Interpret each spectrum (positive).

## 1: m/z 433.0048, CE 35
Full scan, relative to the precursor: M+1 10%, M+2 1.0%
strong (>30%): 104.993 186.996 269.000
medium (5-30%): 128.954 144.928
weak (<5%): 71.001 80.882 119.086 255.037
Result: Reads as salt cluster ion (C10H15O10Na6+). (p = 0.87). Retention 458 s.

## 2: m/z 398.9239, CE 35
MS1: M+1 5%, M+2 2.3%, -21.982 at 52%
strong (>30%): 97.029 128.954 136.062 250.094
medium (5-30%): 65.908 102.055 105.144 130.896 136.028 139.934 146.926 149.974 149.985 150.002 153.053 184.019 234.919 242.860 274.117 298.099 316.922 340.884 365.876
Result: Likely inorganic or metal-containing ion. This scan alone may not settle the call. (p = 0.78). Retention 459 s.

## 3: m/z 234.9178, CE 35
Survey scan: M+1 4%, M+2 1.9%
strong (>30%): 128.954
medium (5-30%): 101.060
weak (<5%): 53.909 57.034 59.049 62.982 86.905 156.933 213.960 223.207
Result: Likely inorganic or metal-containing ion. (p = 0.80). Retention 460 s.

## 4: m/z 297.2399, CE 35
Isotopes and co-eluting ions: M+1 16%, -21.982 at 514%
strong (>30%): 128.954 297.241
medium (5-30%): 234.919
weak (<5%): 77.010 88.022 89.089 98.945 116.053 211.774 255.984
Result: Best ion formula, uncertain: C16H34NaO3+. This ion alone may not settle the call. Much of the strong signal is not assigned to this ion. Retention 460 s.

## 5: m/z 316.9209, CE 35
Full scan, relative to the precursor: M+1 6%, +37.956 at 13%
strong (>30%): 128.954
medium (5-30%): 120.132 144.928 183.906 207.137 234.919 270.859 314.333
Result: Likely inorganic or metal-containing ion. This scan alone may not settle the call. (p = 0.78). Retention 460 s.

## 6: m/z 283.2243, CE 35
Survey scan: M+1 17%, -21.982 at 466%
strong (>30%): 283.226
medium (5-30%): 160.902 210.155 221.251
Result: Best ion formula, uncertain: C15H32NaO3+. This ion alone may not settle the call. Retention 461 s.

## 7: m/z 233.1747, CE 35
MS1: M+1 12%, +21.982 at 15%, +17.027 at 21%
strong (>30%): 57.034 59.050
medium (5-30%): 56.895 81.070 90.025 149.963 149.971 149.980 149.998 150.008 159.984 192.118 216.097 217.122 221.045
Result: Composition C12H25O4+; not identified further. This scan alone may not settle the call. (p = 0.96). Retention 461 s.
Annotated peaks: 57.034 C3H5O+; 59.050 C3H7O+; 81.070 C6H9+

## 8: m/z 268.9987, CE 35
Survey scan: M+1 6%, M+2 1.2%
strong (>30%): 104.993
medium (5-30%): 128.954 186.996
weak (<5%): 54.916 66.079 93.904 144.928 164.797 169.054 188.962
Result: Reads as salt cluster ion (C6H9O6Na4+). (p = 0.97). Retention 461 s.

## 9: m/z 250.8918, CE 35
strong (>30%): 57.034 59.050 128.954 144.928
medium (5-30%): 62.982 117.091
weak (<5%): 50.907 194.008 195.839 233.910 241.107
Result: Unassigned. The spectrum may be mixed. Retention 462 s.

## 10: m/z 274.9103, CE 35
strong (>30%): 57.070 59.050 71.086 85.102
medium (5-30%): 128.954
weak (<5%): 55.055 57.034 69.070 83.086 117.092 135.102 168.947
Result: No confident match or formula. The spectrum may be mixed. Retention 462 s.

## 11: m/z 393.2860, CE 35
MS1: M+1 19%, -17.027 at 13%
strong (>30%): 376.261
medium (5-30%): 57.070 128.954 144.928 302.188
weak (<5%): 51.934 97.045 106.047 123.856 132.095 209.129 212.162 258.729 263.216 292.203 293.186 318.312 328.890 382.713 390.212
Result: [M+NH4]+ of C21H33N3O3; best candidate, uncertain: CC(C)(C)C(=O)Nc1cc(NC(=O)C(C)(C)C)cc(NC(=O)C(C)(C)C)c1. This scan alone may not settle the call. (p = 0.56). Retention 462 s.
Chance of each structure for C21H33N3O3 [M+NH4]+: CC(C)(C)C(=O)Nc1cc(NC(=O)C(C)(C)C)cc(NC(=O)C(C)(C)C)c1 (56%); other (44%)
Annotated peaks: 57.070 C4H9+; 209.129 C11H17N2O2+; 376.261 C21H34N3O3+ (NH3 lost)

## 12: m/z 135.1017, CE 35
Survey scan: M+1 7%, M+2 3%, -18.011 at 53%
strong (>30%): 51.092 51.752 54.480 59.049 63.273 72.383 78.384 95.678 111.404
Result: Composition C6H15O3+; not identified further. This scan alone may not settle the call. Much of the strong signal is not assigned to this ion. Retention 462 s.

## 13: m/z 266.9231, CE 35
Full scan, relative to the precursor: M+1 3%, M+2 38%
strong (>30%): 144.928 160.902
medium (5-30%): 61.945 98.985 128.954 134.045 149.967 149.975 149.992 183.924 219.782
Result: Likely inorganic or metal-containing ion. (p = 0.80). Retention 462 s.

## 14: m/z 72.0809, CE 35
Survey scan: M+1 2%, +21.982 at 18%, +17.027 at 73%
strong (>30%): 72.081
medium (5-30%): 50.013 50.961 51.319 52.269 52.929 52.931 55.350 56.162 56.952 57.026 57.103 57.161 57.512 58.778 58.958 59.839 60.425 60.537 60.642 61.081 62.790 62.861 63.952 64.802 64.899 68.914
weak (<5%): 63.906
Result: Composition C4H10N+; not identified further. This scan alone may not settle the call. Retention 463 s.

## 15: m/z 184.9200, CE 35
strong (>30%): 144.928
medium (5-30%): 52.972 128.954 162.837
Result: Likely inorganic or metal-containing ion. (p = 0.65). Retention 463 s.

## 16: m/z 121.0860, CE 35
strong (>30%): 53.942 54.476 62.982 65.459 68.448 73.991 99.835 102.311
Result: Best ion formula, uncertain: C5H13O3+. Much of the strong signal is not assigned to this ion. The spectrum may be mixed. Retention 464 s.

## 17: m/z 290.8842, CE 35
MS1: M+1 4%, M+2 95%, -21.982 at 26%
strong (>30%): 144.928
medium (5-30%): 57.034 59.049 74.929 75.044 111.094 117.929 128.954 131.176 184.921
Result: Likely inorganic or metal-containing ion. This scan alone may not settle the call. (p = 0.78). Retention 464 s.

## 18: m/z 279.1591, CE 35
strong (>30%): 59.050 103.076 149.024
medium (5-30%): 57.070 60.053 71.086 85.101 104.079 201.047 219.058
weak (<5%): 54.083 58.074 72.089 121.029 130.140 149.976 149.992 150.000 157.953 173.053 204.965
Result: C16H23O4+; most likely C16H22O4 as [M+H]+. No structure assigned. (p = 0.81) The spectrum may be mixed. Retention 464 s.
Chance of each structure for C16H22O4 [M+H]+: Octyl hydrogen phthalate, CCCCCCCCOC(=O)c1ccccc1C(=O)O (16%); Dibutyl phthalate, CCCCOC(=O)c1ccccc1C(=O)OCCCC (6%); Diisobutyl phthalate, CC(C)COC(=O)c1ccccc1C(=O)OCC(C)C (6%); other (72%)
Annotated peaks: 57.070 C4H9+; 59.050 C3H7O+; 71.086 C5H11+; 85.101 C6H13+; 103.076 C5H11O2+; 121.029 C7H5O2+; 149.024 C8H5O3+

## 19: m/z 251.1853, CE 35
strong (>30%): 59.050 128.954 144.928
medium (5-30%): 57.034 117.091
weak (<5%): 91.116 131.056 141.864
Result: C12H27O5+; most likely C12H26O5 as [M+H]+. No structure assigned. Much of the strong signal is not assigned to this ion. The spectrum may be mixed. Retention 466 s.

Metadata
Organism or sample type: Vibrio cholerae
Mass spectrometer: Thermo Fusion Orbitrap
Material: bacterial cells
Method: hilic pos
Strain: N16961 background
Sample: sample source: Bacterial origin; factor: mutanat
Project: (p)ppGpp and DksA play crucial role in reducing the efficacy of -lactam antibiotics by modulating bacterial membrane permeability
